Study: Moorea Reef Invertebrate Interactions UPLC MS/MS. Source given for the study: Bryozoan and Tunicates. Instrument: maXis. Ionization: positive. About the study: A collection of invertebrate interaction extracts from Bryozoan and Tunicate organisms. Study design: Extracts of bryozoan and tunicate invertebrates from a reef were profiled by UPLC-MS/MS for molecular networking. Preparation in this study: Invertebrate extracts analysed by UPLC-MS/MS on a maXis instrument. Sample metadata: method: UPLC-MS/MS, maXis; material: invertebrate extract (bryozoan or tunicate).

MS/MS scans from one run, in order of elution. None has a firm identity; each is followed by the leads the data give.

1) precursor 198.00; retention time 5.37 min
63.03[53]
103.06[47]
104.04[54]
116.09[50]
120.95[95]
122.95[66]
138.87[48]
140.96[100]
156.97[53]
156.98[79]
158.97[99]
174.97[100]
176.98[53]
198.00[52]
Likely inorganic or metal-containing ion. Confidence 0.65.

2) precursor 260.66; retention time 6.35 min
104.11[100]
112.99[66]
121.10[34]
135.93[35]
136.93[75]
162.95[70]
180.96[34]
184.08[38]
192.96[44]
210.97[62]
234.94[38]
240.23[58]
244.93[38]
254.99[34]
Likely inorganic or metal-containing ion. Confidence 0.65.

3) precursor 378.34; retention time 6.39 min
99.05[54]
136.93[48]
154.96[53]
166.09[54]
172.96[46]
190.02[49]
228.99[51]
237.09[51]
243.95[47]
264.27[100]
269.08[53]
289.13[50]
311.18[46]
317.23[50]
Best ion formula, uncertain: C24H44NO2+.

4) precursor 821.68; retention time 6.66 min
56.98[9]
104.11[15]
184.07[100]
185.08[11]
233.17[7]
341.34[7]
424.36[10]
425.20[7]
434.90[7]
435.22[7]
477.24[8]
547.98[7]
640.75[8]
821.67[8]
Tentatively the lipid PC 37:0 (C45H90NO8P, [M+NH4]+). Confidence 0.58.

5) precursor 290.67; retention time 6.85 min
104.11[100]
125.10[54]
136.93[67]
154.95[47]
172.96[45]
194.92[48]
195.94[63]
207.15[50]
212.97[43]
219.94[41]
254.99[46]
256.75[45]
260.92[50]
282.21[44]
Likely inorganic or metal-containing ion. Confidence 0.65.

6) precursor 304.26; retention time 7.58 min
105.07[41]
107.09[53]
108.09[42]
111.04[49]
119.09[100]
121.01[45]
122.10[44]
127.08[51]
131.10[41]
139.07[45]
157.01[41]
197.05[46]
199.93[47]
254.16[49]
Best ion formula, uncertain: C20H34NO+. This scan alone may not settle the call.

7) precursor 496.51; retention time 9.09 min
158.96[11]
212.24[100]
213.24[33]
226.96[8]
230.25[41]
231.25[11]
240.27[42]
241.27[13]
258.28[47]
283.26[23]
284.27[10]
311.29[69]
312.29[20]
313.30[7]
C32H66NO2+; most likely C32H65NO2 as [M+H]+. No structure assigned. Confidence 0.84.

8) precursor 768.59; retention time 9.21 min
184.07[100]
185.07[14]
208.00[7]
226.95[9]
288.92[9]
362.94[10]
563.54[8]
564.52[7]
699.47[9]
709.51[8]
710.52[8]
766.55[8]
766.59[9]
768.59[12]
Tentatively the lipid PC O-36:4 (C44H83NO7P, [M]+). Confidence 0.70.

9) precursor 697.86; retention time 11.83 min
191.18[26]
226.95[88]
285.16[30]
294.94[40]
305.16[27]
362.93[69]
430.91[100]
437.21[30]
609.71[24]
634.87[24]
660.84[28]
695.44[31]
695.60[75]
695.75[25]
Likely inorganic or metal-containing ion. Confidence 0.65.

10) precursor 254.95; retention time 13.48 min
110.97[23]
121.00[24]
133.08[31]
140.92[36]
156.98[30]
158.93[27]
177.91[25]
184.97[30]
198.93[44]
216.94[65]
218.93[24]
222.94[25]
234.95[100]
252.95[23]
Likely inorganic or metal-containing ion. Confidence 0.65.

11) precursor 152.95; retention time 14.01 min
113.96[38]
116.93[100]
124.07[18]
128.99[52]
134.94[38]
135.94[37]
Likely inorganic or metal-containing ion. Confidence 0.65.
